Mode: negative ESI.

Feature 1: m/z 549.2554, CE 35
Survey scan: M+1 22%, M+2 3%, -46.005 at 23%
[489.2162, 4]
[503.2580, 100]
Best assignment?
Best ion formula, uncertain: C25H41O13-. RT = 42.9 min

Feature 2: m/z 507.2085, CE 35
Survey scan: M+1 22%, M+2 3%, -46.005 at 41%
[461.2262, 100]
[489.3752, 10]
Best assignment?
Best ion formula, uncertain: C22H35O13-. This scan alone may not settle the call. Some main peaks are unassigned, so the spectrum may be mixed. RT = 42.9 min

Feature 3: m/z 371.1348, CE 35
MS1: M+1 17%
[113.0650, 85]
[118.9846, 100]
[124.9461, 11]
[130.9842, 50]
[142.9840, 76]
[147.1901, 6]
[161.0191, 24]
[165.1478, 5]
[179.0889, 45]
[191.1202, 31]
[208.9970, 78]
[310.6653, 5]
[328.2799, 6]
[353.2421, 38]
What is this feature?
Best ion formula, uncertain: C17H23O9-. Some main peaks are unassigned, so the spectrum may be mixed. RT = 43.0 min

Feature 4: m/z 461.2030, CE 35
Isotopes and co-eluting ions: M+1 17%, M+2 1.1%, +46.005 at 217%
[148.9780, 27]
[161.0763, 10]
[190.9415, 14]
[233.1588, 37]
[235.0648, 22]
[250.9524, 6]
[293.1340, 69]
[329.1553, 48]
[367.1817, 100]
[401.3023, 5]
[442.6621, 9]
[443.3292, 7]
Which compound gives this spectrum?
Best ion formula, uncertain: C21H33O11-. Another ion of the same compound would help confirm this. Some main peaks are unassigned, so the spectrum may be mixed. RT = 43.0 min

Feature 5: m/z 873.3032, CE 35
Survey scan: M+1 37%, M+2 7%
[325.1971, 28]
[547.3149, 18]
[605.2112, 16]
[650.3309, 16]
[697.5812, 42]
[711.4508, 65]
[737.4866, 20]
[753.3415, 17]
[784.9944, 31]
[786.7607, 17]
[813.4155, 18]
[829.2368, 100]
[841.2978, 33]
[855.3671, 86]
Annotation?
Best ion formula, uncertain: C39H53O22-. Some main peaks are unassigned, so the spectrum may be mixed. RT = 43.0 min

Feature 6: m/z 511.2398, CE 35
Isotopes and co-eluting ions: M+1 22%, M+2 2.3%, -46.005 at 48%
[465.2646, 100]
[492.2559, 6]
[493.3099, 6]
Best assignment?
The ion is C22H39O13-. This scan alone may not settle the call. Some main peaks are unassigned, so the spectrum may be mixed. RT = 43.0 min

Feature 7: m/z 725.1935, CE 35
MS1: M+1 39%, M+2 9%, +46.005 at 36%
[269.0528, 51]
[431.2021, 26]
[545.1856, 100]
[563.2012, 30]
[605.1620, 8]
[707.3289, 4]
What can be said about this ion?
Best ion formula, uncertain: C32H37O19-. RT = 43.1 min.
Fragment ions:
- 545.1856 = C24H33O14-

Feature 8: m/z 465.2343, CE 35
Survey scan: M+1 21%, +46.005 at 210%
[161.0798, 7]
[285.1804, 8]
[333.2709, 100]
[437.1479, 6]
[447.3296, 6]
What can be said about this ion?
The ion is C21H37O11-. Another ion of the same compound would help confirm this. Some main peaks are unassigned, so the spectrum may be mixed. RT = 43.1 min

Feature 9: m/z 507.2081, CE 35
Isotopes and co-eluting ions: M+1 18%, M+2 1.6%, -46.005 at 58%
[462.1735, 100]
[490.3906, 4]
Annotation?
The ion is C22H35O13-. This scan alone may not settle the call. RT = 43.1 min.
Fragment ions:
- 462.1735 = C20H30O12-•

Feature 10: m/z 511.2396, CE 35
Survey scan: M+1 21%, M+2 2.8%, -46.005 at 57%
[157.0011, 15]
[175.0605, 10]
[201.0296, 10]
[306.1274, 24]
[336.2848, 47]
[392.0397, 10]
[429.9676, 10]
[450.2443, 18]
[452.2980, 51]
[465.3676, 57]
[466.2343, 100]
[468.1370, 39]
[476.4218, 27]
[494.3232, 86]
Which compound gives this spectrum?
Best ion formula, uncertain: C22H39O13-. Another ion of the same compound would help confirm this. Some main peaks are unassigned, so the spectrum may be mixed. RT = 43.1 min

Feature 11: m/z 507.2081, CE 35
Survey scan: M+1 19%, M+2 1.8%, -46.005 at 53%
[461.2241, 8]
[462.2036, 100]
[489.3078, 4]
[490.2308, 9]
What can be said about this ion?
The ion is C22H35O13-. This scan alone may not settle the call. Some main peaks are unassigned, so the spectrum may be mixed. RT = 43.1 min

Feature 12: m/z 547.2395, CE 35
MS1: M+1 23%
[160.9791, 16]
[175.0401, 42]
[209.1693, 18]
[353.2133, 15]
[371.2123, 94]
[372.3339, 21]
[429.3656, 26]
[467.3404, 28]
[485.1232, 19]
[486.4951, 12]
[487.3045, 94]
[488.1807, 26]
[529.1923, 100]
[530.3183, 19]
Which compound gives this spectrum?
Best ion formula, uncertain: C25H39O13-. This scan alone may not settle the call. Some main peaks are unassigned, so the spectrum may be mixed. RT = 43.2 min

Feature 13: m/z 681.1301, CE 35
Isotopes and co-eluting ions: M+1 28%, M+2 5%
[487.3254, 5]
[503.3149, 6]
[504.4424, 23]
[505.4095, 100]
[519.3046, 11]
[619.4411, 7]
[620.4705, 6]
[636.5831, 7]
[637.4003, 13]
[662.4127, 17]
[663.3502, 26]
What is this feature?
Best ion formula, uncertain: C29H29O19-. Some main peaks are unassigned, so the spectrum may be mixed. RT = 43.2 min

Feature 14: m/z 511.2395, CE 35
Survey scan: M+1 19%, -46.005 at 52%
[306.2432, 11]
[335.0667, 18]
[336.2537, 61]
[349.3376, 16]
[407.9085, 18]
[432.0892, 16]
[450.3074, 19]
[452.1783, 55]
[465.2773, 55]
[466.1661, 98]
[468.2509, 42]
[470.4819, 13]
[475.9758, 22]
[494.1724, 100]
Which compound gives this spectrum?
Best ion formula, uncertain: C22H39O13-. Another ion of the same compound would help confirm this. Some main peaks are unassigned, so the spectrum may be mixed. RT = 43.2 min

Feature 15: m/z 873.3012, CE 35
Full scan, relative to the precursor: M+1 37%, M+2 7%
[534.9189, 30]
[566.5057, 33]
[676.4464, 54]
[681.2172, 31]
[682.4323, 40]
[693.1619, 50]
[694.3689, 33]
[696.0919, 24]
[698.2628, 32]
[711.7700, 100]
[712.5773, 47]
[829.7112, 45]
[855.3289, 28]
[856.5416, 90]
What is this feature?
Best ion formula, uncertain: C39H53O22-. This scan alone may not settle the call. Some main peaks are unassigned, so the spectrum may be mixed. RT = 43.2 min

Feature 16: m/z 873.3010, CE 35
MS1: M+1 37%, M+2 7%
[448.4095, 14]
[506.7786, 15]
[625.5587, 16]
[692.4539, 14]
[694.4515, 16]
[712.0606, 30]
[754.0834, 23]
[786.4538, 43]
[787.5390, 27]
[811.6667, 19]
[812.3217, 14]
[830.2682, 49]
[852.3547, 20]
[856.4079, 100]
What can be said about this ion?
Best ion formula, uncertain: C39H53O22-. This scan alone may not settle the call. Some main peaks are unassigned, so the spectrum may be mixed. RT = 43.2 min

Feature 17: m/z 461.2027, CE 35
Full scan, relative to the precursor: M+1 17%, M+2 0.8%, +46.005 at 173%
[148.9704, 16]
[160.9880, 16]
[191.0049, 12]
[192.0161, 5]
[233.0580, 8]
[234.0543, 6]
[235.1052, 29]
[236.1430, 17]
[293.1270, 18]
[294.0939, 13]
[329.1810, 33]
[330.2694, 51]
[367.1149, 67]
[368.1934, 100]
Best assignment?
Best ion formula, uncertain: C21H33O11-. Another ion of the same compound would help confirm this. Some main peaks are unassigned, so the spectrum may be mixed. RT = 43.2 min

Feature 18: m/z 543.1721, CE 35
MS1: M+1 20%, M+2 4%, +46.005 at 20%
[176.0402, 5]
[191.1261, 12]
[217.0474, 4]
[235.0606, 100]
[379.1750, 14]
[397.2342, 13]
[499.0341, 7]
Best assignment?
Best ion formula, uncertain: C24H31O14-. RT = 43.3 min.
Fragment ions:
- 235.0606 = C12H11O5-
- 379.1750 = C20H27O7-

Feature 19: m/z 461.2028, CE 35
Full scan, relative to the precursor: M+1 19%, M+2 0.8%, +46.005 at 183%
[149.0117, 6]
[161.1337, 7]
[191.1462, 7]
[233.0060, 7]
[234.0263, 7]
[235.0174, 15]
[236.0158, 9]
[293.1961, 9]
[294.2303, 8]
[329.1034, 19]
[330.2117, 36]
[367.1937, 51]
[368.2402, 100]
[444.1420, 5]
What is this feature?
Best ion formula, uncertain: C21H33O11-. Another ion of the same compound would help confirm this. Some main peaks are unassigned, so the spectrum may be mixed. RT = 43.3 min

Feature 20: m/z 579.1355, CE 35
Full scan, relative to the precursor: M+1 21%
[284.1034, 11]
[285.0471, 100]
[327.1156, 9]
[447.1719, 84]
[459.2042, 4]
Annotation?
Best ion formula, uncertain: C26H27O15-. Another ion of the same compound would help confirm this. RT = 43.3 min.
Fragment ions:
- 285.0471 = C8H13O11-

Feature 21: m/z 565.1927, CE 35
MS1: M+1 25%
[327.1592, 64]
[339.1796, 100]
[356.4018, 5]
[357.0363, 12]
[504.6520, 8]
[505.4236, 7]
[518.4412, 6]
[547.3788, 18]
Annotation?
Best ion formula, uncertain: C27H33O13-. RT = 43.3 min

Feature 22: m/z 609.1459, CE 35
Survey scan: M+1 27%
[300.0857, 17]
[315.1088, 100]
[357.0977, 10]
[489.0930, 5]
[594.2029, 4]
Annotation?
Best ion formula, uncertain: C27H29O16-. RT = 43.3 min.
Structure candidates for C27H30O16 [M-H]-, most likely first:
- 0.13 RUTIN, CC1OC(OCC2OC(Oc3c(-c4ccc(O)c(O)c4)oc4cc(O)cc(O)c4c3=O)C(O)C(O)C2O)C(O)C(O)C1O
- 0.03 Cyanidin-3,5-di-O-glucoside, [O-]c1cc(-c2[o+]c3cc(O)cc(OC4OC(CO)C(O)C(O)C4O)c3cc2OC2OC(CO)C(O)C(O)C2O)ccc1O
- 0.84 other
Fragment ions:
- 300.0857 = C13H16O8-•
- 315.1088 = C14H19O8-
- 357.0977 = C19H17O7-

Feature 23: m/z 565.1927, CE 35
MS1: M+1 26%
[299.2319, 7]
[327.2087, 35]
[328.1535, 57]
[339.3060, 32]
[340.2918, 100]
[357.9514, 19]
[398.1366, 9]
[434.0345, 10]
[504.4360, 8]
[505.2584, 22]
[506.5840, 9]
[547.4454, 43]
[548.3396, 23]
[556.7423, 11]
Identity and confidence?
Best ion formula, uncertain: C27H33O13-. Some main peaks are unassigned, so the spectrum may be mixed. RT = 43.4 min

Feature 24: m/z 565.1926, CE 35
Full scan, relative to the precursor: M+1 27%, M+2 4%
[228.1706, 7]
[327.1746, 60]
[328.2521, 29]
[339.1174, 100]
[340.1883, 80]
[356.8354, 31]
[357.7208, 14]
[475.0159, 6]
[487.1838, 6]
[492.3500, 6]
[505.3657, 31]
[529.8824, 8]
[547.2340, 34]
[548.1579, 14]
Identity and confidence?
Best ion formula, uncertain: C27H33O13-. RT = 43.4 min

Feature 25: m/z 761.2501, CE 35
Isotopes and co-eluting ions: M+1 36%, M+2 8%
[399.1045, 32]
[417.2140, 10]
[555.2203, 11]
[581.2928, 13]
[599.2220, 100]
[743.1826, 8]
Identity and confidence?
Best ion formula, uncertain: C33H45O20-. This scan alone may not settle the call. RT = 43.4 min.
Fragment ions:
- 399.1045 = C28H15O3-
- 417.2140 = C20H33O9-
- 599.2220 = C24H39O17-

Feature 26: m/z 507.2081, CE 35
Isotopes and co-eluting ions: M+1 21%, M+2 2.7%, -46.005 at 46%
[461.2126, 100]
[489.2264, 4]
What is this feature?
Best ion formula, uncertain: C22H35O13-. This scan alone may not settle the call. Some main peaks are unassigned, so the spectrum may be mixed. RT = 43.4 min

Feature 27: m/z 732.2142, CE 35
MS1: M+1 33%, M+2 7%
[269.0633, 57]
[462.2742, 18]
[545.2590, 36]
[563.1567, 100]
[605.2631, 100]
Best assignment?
Ranked ion formulas (unconfirmed): C26H44N3O17P2- (score 0.44, explains 88%). RT = 43.6 min

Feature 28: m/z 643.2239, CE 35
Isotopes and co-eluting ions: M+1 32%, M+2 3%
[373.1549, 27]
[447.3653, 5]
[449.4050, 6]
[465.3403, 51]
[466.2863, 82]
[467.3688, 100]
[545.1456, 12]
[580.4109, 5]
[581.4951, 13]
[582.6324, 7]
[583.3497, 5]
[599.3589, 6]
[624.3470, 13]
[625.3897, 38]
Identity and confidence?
Best ion formula, uncertain: C29H39O16-. Some main peaks are unassigned, so the spectrum may be mixed. RT = 43.6 min

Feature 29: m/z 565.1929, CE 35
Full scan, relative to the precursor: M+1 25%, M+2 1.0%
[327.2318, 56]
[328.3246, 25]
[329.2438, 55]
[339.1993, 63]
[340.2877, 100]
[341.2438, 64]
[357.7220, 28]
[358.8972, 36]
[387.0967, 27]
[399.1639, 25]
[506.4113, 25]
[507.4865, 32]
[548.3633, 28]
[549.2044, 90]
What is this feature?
Best ion formula, uncertain: C27H33O13-. Some main peaks are unassigned, so the spectrum may be mixed. RT = 43.7 min

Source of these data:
Listed for the study as a whole: Petroselinum crispum, blank sample
MS platform: LTQ-FT (Thermo Fisher Scientific)
This injection: organism: Petroselinum crispum; cultivar: Paramount; tissue: shoot
Project: LC-MS analysis of parsley
Accession: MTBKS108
